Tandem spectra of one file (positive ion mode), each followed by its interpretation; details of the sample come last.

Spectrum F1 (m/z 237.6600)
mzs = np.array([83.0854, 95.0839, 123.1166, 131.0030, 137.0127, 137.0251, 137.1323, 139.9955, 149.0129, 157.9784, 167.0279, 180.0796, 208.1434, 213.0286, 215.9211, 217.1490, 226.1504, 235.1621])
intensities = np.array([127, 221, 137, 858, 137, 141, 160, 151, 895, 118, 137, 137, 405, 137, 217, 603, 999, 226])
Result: Unknown. RT 10.4 min.

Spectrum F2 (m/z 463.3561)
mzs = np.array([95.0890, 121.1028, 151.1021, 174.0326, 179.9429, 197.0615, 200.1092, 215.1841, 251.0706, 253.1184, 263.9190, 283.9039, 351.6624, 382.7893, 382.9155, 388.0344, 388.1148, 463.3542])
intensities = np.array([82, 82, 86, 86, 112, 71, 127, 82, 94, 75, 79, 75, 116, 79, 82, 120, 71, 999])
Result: Ion formula probably C30H48NaO2+. Another ion of the same compound would help confirm this. RT 10.7 min.

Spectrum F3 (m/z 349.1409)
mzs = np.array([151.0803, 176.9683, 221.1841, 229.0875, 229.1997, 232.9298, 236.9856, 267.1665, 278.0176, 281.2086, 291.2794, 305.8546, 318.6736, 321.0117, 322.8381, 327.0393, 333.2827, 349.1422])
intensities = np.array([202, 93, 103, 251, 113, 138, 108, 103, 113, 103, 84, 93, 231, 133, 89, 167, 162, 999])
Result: Ion formula C20H22NaO4+; adduct and structure open. Another ion of the same compound would help confirm this. Some main peaks are unassigned, so the spectrum may be mixed. RT 10.7 min.

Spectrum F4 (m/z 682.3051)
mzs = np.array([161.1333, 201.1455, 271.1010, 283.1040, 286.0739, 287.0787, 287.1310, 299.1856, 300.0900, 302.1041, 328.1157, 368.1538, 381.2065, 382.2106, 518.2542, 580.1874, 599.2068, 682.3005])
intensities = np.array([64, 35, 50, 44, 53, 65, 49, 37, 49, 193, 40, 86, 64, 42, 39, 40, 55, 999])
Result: Fragments with one fitting formula: 161.1333 C12H17+. RT 10.7 min.

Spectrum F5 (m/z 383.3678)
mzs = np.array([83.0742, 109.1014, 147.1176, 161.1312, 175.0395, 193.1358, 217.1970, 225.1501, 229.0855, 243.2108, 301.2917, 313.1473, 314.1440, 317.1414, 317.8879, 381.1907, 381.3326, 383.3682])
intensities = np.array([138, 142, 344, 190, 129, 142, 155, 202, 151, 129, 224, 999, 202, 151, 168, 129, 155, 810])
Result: Ion formula probably C28H47+. A better scan would help confirm this. Some main peaks are unassigned, so the spectrum may be mixed. RT 10.8 min.

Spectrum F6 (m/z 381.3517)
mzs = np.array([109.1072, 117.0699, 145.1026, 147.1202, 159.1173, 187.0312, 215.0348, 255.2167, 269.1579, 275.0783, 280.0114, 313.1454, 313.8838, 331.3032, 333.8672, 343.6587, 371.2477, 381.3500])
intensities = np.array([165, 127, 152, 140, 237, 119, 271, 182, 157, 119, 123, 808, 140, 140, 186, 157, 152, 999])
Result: Ion formula probably C28H45+. A better scan would help confirm this. Some main peaks are unassigned, so the spectrum may be mixed. RT 10.9 min.

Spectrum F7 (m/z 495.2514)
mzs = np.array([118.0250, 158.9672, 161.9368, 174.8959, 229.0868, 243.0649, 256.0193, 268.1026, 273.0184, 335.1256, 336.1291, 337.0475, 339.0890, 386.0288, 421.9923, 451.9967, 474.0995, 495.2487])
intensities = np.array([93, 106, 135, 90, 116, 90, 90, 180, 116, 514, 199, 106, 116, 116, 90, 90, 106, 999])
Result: Unassigned. RT 11.0 min.

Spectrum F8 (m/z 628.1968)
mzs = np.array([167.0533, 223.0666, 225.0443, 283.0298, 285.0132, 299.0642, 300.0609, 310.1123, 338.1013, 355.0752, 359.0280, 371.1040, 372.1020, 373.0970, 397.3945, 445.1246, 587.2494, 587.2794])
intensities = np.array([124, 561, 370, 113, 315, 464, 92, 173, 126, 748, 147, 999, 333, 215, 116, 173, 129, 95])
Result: Reads as siloxane background ion. Estimated probability 0.95. RT 11.2 min.

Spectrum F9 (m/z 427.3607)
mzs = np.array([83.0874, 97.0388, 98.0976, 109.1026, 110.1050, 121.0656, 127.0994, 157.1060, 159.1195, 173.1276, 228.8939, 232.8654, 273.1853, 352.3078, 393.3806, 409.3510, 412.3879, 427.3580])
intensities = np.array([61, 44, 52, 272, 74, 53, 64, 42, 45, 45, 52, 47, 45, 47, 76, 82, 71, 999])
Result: Ion formula probably C29H47O2+. A better scan would help confirm this. RT 11.4 min.

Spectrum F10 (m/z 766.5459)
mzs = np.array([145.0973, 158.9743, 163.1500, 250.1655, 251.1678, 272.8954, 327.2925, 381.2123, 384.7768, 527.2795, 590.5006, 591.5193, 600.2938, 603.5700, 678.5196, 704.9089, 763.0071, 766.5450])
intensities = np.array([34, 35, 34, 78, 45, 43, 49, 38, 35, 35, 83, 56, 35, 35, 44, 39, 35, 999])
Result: Ion formula probably C41H77NNaO10+. Another ion of the same compound would help confirm this. RT 11.8 min.

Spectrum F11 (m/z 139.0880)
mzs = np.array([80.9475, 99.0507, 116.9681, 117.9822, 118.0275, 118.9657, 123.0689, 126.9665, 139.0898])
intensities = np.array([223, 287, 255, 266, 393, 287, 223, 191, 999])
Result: Ion formula probably C7H11N2O+. A better scan would help confirm this. RT 13.1 min.

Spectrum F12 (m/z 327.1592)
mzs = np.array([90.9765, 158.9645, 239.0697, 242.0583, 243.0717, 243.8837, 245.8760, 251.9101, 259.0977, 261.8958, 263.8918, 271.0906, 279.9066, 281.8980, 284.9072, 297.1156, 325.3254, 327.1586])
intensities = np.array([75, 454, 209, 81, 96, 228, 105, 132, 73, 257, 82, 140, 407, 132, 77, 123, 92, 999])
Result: Ion formula probably C20H23O4+. Some main peaks are unassigned, so the spectrum may be mixed. RT 13.5 min.

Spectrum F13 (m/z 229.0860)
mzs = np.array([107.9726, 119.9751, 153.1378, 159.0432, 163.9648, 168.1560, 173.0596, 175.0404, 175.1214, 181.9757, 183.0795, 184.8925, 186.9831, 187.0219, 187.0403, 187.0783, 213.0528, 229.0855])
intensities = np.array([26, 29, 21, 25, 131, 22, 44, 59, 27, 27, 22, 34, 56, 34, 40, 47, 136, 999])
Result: Ion formula C14H13O3+; adduct and structure open. RT 13.6 min.

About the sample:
Organism: Citrus sinensis
Instrument: maXis 4G
Preparation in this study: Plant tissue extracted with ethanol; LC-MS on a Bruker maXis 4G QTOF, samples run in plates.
Genotype: rootstock: Swingle
Hlb disease rating: 1
Strain: Hamlin
Material: Roots
Dataset: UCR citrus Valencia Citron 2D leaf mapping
